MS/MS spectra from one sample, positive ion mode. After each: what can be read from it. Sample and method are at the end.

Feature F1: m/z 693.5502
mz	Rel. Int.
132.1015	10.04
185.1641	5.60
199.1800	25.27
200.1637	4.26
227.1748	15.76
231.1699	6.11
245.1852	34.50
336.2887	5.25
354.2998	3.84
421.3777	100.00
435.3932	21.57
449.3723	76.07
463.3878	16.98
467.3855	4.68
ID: Fragments with one fitting formula: 132.1015 C6H14NO2+. Ranked ion formulas (unconfirmed): C37H78N2O7P+, score 0.25. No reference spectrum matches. Eluted at 868 s.

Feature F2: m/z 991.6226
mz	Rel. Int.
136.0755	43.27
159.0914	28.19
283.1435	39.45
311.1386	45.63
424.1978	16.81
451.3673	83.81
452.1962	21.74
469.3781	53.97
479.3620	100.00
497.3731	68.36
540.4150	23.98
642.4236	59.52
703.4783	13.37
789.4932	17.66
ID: Fragments with one fitting formula: 159.0914 C10H11N2+, 136.0755 C8H10NO+. No formula scored well. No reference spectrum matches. Eluted at 859 s.

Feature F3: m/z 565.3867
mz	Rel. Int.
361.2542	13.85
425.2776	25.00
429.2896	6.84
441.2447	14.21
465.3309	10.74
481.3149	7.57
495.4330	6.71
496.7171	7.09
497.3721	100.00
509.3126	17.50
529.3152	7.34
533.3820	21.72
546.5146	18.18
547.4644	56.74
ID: Composition C36H53O5+; not identified further. A better scan would help confirm this. Some main peaks are unassigned, so the spectrum may be mixed. Eluted at 867 s.

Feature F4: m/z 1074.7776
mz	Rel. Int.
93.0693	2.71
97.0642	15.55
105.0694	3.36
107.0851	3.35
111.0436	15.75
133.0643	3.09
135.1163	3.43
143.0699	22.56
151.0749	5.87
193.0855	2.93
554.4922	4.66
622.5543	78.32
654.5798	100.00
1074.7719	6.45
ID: Fragments with one fitting formula: 143.0699 C7H11O3+, 111.0436 C6H7O2+. No formula scored well. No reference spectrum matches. Eluted at 873 s.

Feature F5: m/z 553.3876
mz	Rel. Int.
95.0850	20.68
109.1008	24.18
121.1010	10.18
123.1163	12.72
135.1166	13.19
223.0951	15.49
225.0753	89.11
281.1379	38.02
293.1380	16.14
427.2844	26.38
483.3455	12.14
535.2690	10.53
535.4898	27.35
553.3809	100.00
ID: C35H53O5+; most likely C35H52O5 as [M+H]+. No structure assigned. (p = 0.76). Eluted at 872 s.
Fragment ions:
- m/z 553.3809 C35H53O5+ precursor
- m/z 483.3455 C31H47O4+ loss of C4H6O
- m/z 427.2844 C27H39O4+
- m/z 293.1380 C16H21O5+
- m/z 281.1379 C15H21O5+
- m/z 225.0753 C11H13O5+
- m/z 223.0951 C12H15O4+
- m/z 135.1166 C10H15+
- m/z 123.1163 C9H15+
- m/z 121.1010 C9H13+
- m/z 109.1008 C8H13+
- m/z 95.0850 C7H11+

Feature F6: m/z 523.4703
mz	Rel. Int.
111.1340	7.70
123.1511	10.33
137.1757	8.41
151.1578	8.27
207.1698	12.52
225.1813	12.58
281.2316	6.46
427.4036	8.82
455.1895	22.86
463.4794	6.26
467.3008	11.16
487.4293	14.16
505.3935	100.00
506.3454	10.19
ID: Composition C33H63O4+; not identified further. A better scan would help confirm this. Eluted at 867 s.

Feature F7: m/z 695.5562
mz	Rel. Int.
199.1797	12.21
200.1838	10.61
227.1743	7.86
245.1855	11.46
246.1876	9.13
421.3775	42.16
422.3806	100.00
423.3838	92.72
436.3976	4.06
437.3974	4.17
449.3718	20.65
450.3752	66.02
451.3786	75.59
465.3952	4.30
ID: Likely inorganic or metal-containing ion. A better scan would help confirm this. (p = 0.78). Eluted at 851 s.

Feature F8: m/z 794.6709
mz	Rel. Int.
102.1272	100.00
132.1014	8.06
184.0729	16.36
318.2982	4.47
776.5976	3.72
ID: Fragments with one fitting formula: 132.1014 C6H14NO2+, 102.1272 C6H16N+. No formula scored well. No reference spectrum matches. Eluted at 849 s.

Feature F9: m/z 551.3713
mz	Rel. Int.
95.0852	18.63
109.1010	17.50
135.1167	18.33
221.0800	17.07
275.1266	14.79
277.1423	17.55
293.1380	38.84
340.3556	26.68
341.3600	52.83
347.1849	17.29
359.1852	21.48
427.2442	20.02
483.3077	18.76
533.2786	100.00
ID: Ion formula probably C35H51O5+. Class: Prenol lipids. (p = 0.72). Eluted at 863 s.
Structure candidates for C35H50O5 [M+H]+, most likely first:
- CC(C)=CCCC1(C)C(CC=C(C)C)CC2(CC=C(C)C)C(=O)C1(C(=O)C(C)C)C(=O)C1=C2OC(C)(C)C2OC12 (in silico) (0.06)
- CC(C)=CCCC(C)=CCC12CC3C(C4OC4(C)C)C(CC=C(C)C)(C1=O)C(=O)C(C(=O)C(C)C)(C2=O)C3(C)C (0.04)
- other (0.90)
Fragment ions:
- m/z 483.3077 C30H43O5+ loss of C5H8
- m/z 359.1852 C21H27O5+
- m/z 347.1849 C20H27O5+
- m/z 293.1380 C16H21O5+
- m/z 277.1423 C16H21O4+
- m/z 275.1266 C16H19O4+
- m/z 221.0800 C12H13O4+
- m/z 135.1167 C10H15+
- m/z 109.1010 C8H13+
- m/z 95.0852 C7H11+

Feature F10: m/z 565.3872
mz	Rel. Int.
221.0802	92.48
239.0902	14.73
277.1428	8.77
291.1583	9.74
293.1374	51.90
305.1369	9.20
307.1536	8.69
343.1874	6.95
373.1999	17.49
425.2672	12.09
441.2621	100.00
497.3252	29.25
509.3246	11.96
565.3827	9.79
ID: C36H53O5+; most likely C36H52O5 as [M+H]+. No structure assigned. (p = 0.81). Eluted at 876 s.
Structure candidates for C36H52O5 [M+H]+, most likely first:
- CCC(C)C(=O)C12C(=O)C3=C(OC(C)(C)C4OC34)C(CC=C(C)C)(CC(CC=C(C)C)C1(C)CCC=C(C)C)C2=O (in silico) (0.14)
- other (0.86)
Fragment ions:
- m/z 565.3827 C36H53O5+ precursor
- m/z 509.3246 C32H45O5+ loss of C4H8
- m/z 497.3252 C31H45O5+ loss of C5H8
- m/z 441.2621 C27H37O5+
- m/z 425.2672 C27H37O4+
- m/z 373.1999 C22H29O5+
- m/z 307.1536 C17H23O5+
- m/z 305.1369 C17H21O5+
- m/z 293.1374 C16H21O5+
- m/z 291.1583 C17H23O4+
- m/z 277.1428 C16H21O4+
- m/z 239.0902 C12H15O5+
- m/z 221.0802 C12H13O4+

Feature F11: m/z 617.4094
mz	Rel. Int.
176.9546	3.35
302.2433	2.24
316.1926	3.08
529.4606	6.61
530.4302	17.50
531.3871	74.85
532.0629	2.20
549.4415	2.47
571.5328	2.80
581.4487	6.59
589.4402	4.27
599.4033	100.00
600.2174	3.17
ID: Ion formula probably C40H55O5+. What was isolated is the M+2 isotope of that ion. Eluted at 873 s.

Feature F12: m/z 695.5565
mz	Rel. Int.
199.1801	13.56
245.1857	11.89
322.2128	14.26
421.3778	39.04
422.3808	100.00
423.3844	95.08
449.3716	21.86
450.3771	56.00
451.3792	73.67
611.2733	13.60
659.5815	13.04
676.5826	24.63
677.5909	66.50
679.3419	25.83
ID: Likely inorganic or metal-containing ion. A better scan would help confirm this. (p = 0.78). Eluted at 861 s.

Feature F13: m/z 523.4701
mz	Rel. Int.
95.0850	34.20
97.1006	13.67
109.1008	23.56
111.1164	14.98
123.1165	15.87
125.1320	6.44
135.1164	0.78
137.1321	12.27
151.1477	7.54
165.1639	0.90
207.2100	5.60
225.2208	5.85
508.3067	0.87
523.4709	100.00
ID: Ion formula probably C33H63O4+. Eluted at 856 s.
Fragment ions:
- m/z 523.4709 C33H63O4+ precursor
- m/z 225.2208 C15H29O+
- m/z 207.2100 C15H27+
- m/z 151.1477 C11H19+
- m/z 137.1321 C10H17+
- m/z 125.1320 C9H17+
- m/z 123.1165 C9H15+
- m/z 111.1164 C8H15+
- m/z 109.1008 C8H13+
- m/z 97.1006 C7H13+
- m/z 95.0850 C7H11+

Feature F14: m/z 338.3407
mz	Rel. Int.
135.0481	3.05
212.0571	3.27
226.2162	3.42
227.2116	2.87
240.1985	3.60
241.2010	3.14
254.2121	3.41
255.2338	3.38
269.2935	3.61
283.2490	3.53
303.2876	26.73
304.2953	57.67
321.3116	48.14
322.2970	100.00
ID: Ion formula probably C22H44NO+. A better scan would help confirm this. Some main peaks are unassigned, so the spectrum may be mixed. Eluted at 859 s.

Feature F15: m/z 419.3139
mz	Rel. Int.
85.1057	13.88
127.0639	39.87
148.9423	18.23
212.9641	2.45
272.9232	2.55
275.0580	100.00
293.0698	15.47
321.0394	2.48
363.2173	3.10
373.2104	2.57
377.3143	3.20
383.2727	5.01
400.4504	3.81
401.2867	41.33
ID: Ion formula probably C26H43O4+. Some main peaks are unassigned, so the spectrum may be mixed. Eluted at 871 s.

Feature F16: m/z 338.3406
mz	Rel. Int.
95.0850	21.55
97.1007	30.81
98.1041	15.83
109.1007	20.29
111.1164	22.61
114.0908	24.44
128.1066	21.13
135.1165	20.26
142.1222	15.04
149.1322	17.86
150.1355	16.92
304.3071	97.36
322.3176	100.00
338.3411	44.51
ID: Composition C22H44NO+; not identified further. Eluted at 869 s.

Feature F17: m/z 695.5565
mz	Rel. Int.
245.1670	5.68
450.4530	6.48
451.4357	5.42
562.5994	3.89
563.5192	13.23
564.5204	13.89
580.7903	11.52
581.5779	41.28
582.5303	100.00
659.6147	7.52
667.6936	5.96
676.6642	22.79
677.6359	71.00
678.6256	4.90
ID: Likely inorganic or metal-containing ion. (p = 0.65). Eluted at 861 s.

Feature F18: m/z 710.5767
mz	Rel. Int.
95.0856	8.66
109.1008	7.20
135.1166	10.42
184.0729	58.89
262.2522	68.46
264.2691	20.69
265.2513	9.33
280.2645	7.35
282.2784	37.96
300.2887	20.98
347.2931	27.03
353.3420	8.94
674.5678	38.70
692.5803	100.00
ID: Fragments with one fitting formula: 135.1166 C10H15+, 109.1008 C8H13+, 95.0856 C7H11+. No formula scored well. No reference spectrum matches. Eluted at 860 s.

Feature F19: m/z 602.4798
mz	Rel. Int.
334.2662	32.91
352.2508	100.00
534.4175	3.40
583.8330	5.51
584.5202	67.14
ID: Ion formula probably C34H68NO5S+. A better scan would help confirm this. Eluted at 870 s.

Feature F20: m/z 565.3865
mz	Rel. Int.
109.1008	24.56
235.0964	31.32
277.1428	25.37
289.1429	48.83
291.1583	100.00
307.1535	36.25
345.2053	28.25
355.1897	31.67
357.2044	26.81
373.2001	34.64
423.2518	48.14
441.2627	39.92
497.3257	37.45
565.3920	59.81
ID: Mass differences fit C5H8 to 497.3257. Ranked ion formulas (unconfirmed): C36H53O5+, score 0.79. Assuming C36H53O5+: assigned ions: 497.3257 C31H45O5+, 441.2627 C27H37O5+, 423.2518 C27H35O4+, 373.2001 C22H29O5+, 357.2044 C22H29O4+, 355.1897 C22H27O4+, 345.2053 C21H29O4+, 307.1535 C17H23O5+, 291.1583 C17H23O4+, 289.1429 C17H21O4+, 277.1428 C16H21O4+, 235.0964 C13H15O4+, 109.1008 C8H13+. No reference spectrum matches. Eluted at 857 s.

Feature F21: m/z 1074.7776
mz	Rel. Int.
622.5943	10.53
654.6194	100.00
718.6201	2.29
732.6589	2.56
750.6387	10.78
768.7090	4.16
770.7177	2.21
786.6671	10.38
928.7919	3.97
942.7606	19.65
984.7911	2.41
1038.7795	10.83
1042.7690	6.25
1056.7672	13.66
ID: Ion formula probably C62H108NO13+. Eluted at 873 s.

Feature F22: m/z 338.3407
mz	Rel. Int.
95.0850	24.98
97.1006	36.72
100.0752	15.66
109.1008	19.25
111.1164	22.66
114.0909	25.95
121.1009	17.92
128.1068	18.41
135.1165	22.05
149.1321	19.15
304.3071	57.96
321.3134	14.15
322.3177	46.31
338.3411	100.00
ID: Composition C22H44NO+; not identified further. (p = 0.92). Eluted at 859 s.
Fragment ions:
- m/z 338.3411 C22H44NO+ precursor
- m/z 321.3134 C22H41O+ loss of NH3
- m/z 149.1321 C11H17+
- m/z 135.1165 C10H15+
- m/z 128.1068 C7H14NO+
- m/z 121.1009 C9H13+
- m/z 114.0909 C6H12NO+
- m/z 111.1164 C8H15+
- m/z 109.1008 C8H13+
- m/z 100.0752 C5H10NO+
- m/z 97.1006 C7H13+
- m/z 95.0850 C7H11+

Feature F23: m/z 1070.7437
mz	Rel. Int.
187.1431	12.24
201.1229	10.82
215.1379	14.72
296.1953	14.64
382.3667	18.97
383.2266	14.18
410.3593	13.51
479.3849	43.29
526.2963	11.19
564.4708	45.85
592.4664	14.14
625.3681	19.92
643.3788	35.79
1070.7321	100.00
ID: No formula scored well. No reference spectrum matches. Eluted at 864 s.

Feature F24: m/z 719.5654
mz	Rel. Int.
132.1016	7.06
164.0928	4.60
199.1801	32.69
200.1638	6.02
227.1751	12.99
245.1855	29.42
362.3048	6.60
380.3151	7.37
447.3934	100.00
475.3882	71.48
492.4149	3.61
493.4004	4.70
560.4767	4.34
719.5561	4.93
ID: Fragments with one fitting formula: 132.1016 C6H14NO2+. Ranked ion formulas (unconfirmed): C39H80N2O7P+, score 0.27. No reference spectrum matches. Eluted at 854 s.

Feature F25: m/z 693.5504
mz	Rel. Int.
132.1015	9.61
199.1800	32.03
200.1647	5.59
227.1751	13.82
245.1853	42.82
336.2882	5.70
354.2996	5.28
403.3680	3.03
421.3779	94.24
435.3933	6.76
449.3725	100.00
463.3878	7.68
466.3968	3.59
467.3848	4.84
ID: Fragments with one fitting formula: 132.1015 C6H14NO2+. Ranked ion formulas (unconfirmed): C37H78N2O7P+, score 0.17. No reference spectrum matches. Eluted at 858 s.

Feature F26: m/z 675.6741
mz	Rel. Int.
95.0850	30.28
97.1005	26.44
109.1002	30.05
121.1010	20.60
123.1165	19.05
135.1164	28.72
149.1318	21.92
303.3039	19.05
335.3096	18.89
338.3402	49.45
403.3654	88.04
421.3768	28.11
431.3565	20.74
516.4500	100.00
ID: Ion formula probably C44H87N2O2+. Another ion of the same compound would help confirm this. Eluted at 863 s.

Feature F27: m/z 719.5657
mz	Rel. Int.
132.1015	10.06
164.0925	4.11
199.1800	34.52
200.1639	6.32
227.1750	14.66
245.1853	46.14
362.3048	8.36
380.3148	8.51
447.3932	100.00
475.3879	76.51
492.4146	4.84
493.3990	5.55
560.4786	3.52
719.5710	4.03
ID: Fragments with one fitting formula: 132.1015 C6H14NO2+. Ranked ion formulas (unconfirmed): C41H75N4O6+, score 0.10. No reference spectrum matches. Eluted at 864 s.

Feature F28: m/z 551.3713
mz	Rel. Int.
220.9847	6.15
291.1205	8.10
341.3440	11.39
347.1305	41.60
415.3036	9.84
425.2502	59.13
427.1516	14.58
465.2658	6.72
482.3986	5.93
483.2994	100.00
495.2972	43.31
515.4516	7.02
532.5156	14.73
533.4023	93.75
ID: Ion formula probably C35H51O5+. A better scan would help confirm this. Some main peaks are unassigned, so the spectrum may be mixed. Eluted at 863 s.

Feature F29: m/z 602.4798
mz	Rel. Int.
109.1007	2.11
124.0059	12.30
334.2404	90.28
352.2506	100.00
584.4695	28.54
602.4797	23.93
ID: Ion formula probably C34H68NO5S+. A better scan would help confirm this. (p = 0.68). Eluted at 870 s.
Fragment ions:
- m/z 602.4797 C34H68NO5S+ precursor
- m/z 584.4695 C34H66NO4S+ loss of H2O
- m/z 352.2506 C17H38NO4S+
- m/z 334.2404 C17H36NO3S+
- m/z 124.0059 C2H6NO3S+

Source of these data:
Source given for the study: soil microbial community
Mass spectrometer: LTQ Orbitrap Velos Pro
Material: arid grassland soil
Time: 0 min after wet-up
Method: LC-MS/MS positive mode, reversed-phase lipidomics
Treatment: dry soil, no rewetting
Study: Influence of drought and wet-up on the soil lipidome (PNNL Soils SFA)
